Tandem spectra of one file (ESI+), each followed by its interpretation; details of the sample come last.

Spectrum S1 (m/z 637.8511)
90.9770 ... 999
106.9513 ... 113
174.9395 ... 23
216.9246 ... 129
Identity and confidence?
Likely inorganic or metal-containing ion. (p = 0.65).

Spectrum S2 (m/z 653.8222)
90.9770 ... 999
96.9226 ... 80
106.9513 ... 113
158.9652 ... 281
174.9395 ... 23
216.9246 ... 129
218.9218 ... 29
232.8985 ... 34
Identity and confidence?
Likely inorganic or metal-containing ion. (p = 0.65).

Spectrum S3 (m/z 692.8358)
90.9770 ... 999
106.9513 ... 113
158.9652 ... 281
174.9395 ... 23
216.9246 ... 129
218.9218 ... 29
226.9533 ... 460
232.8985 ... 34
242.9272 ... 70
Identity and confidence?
Likely inorganic or metal-containing ion. (p = 0.80).

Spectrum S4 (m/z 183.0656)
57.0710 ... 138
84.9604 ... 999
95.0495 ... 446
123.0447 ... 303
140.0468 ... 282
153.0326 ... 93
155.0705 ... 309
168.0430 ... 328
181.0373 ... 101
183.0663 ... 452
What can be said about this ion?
The ion is C9H11O4+.

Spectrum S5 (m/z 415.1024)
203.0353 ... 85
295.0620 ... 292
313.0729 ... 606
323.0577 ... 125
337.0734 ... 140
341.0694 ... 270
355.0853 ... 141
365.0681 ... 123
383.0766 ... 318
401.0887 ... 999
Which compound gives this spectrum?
The ion is C21H19O9+.

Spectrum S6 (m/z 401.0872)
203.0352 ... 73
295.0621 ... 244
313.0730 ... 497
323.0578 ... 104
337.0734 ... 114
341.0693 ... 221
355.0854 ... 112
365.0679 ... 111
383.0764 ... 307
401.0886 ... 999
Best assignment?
The ion is C20H17O9+.

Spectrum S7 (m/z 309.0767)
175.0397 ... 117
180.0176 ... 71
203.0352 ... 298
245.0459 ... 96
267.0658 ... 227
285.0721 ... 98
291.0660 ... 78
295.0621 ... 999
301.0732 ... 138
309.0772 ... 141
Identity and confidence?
Tentative composition C18H13O5+.

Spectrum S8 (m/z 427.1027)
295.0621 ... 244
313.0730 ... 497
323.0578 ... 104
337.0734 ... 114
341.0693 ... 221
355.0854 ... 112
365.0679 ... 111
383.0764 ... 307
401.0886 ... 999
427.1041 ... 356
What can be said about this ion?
Tentative composition C22H19O9+.

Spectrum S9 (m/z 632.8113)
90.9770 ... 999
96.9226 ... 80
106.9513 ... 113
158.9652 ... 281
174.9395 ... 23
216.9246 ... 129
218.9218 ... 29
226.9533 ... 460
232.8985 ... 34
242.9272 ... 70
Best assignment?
Likely inorganic or metal-containing ion. (p = 0.65).

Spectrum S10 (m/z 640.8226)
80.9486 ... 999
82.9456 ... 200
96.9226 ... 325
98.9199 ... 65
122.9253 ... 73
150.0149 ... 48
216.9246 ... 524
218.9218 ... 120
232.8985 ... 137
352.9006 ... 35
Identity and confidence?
Likely inorganic or metal-containing ion. (p = 0.65).

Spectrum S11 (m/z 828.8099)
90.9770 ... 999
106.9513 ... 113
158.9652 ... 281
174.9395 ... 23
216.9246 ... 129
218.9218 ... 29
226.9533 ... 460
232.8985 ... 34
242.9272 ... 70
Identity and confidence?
Probably not a sample metabolite as such: salt cluster ion, C11H11O22ClNa13+. (p = 0.81).

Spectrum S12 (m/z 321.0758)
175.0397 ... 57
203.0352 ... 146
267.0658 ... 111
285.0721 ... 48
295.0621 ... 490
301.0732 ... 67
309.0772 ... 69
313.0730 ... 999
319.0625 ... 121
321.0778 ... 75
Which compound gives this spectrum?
Tentative composition C19H13O5+. Much of the strong signal is not assigned to this ion.

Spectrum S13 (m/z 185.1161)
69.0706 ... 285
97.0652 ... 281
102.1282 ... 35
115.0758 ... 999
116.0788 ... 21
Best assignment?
C10H17O3+; most likely C10H16O3 as [M+H]+. No structure assigned. (p = 0.79).
Peak formulas, by exact mass: 69.0706 = C5H9+; 97.0652 = C6H9O+ (C4H8O2 lost); 115.0758 = C6H11O2+ (C4H6O lost)

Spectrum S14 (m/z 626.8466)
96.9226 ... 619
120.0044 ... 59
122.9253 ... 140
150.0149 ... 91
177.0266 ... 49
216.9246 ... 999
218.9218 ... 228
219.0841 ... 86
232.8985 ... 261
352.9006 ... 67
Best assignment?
Likely inorganic or metal-containing ion. (p = 0.65).

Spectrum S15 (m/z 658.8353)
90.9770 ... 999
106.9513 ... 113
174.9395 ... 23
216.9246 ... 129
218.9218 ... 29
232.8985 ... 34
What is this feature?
Likely inorganic or metal-containing ion. (p = 0.65).

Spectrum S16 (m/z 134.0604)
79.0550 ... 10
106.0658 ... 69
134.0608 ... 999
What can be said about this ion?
The ion is C8H8NO+. (p = 1.00).
Chance of each structure: 2-Amino-3-methylbenzoic acid, Cc1cccc(C(=O)O)c1N as [M+H-H2O]+, p=27%; 2-Oxindole, O=C1Cc2ccccc2N1 as [M+H]+, p=5%; Mandelonitrile, N#CC(O)c1ccccc1 as [M+H]+, p=4%; 2-Amino-4-methylbenzoic acid, Cc1ccc(C(=O)O)c(N)c1 as [M+H-H2O]+, p=3%; something else, p=61%
Peak formulas, by exact mass: 79.0550 = C6H7+ (C2HNO lost); 106.0658 = C7H8N+ (CO lost); 134.0608 = C8H8NO+ (precursor)

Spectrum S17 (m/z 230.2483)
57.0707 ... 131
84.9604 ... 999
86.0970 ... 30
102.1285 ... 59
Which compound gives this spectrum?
Tentative composition C14H32NO+. Much of the strong signal is not assigned to this ion.

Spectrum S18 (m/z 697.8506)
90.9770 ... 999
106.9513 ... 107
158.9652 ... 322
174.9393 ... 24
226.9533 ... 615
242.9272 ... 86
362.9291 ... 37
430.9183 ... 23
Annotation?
Likely inorganic or metal-containing ion. (p = 0.80).

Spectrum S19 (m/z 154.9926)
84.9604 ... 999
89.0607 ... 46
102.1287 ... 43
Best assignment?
Likely inorganic or metal-containing ion. (p = 0.65).

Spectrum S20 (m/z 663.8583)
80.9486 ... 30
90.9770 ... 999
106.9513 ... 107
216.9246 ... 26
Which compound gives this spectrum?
Likely inorganic or metal-containing ion. (p = 0.65).

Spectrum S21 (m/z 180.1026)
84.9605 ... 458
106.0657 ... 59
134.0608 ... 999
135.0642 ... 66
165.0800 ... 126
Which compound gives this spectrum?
C10H14NO2+; most likely C10H13NO2 as [M+H]+. No structure assigned. (p = 0.79).
Chance of each structure for C10H13NO2 [M+H]+: Ethyl 2-(methylamino)benzoate, CCOC(=O)c1ccccc1NC, p=49%; something else, p=51%
Peak formulas, by exact mass: 106.0657 = C7H8N+ (C3H6O2 lost); 134.0608 = C8H8NO+ (C2H6O lost)

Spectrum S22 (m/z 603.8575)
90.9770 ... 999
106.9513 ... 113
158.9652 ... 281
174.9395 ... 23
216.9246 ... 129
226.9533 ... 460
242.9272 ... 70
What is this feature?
Likely inorganic or metal-containing ion. (p = 0.80).

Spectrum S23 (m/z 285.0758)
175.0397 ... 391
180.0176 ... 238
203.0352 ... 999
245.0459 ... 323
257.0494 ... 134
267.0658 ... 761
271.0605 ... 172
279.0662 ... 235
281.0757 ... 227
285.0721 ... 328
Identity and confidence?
Tentative composition C16H13O5+.

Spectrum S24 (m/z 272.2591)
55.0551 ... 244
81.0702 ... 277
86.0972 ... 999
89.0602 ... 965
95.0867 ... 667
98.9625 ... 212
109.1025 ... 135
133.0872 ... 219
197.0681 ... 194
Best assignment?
Tentative composition C16H34NO2+. (p = 0.65).
Peak formulas, by exact mass: 55.0551 = C4H7+; 81.0702 = C6H9+; 86.0972 = C5H12N+

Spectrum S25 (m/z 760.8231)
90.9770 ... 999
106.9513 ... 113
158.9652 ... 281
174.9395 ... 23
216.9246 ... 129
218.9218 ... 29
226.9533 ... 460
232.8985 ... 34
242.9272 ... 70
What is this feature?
Probably not a sample metabolite as such: salt cluster ion, C10H10O20ClNa12+. (p = 0.89).

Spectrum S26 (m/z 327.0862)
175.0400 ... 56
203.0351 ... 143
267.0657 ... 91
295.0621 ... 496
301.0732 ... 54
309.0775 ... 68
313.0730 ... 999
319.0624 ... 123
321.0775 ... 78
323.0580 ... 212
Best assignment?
C18H15O6+; most likely C18H14O6 as [M+H]+. No structure assigned.

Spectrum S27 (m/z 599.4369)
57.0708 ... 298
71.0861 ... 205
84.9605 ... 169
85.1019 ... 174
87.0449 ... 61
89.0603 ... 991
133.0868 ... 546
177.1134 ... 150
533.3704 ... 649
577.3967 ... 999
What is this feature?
C30H63O11+; most likely C30H62O11 as [M+H]+. No structure assigned. (p = 0.79).
Chance of each structure for C30H62O11 [M+H]+: CCCCCCCCCCOCCOCCOCCOCCOCCOCCOCCOCCOCCOCCO, p=46%; CCCCCCCCCCCCOOCCOCCOCCOCCOCCOCCOCCOCCOCCO, p=10%; something else, p=44%
Peak formulas, by exact mass: 57.0708 = C4H9+; 71.0861 = C5H11+; 85.1019 = C6H13+; 87.0449 = C4H7O2+; 89.0603 = C4H9O2+; 133.0868 = C6H13O3+

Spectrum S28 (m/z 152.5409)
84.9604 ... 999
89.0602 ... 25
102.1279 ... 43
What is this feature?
Likely inorganic or metal-containing ion. (p = 0.65).

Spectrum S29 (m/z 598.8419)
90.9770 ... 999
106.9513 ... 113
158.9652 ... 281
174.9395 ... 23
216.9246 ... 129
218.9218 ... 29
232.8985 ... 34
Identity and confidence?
Likely inorganic or metal-containing ion. (p = 0.65).

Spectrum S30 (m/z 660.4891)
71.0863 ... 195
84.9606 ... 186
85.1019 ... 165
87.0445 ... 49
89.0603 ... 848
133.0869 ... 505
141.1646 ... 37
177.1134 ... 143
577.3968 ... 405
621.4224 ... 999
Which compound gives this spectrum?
Tentative composition C32H70NO12+. The call may need more than this one scan.

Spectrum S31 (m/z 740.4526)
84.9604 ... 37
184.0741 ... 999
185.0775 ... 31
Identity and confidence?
C39H67NO10P+; most likely C39H66NO10P as [M+H]+. No structure assigned. (p = 0.72).
Peak formulas, by exact mass: 184.0741 = C5H15NO4P+

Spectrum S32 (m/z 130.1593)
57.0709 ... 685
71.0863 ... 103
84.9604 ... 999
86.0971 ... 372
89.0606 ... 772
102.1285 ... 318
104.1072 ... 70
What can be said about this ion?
Tentative composition C8H20N+. Much of the strong signal is not assigned to this ion.

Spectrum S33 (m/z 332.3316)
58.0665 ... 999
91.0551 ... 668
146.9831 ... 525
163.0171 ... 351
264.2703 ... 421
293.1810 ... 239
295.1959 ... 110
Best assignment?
Tentative composition C23H42N+.

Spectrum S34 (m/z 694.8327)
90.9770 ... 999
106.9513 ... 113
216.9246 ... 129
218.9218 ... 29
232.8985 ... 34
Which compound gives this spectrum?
Likely inorganic or metal-containing ion. (p = 0.65).
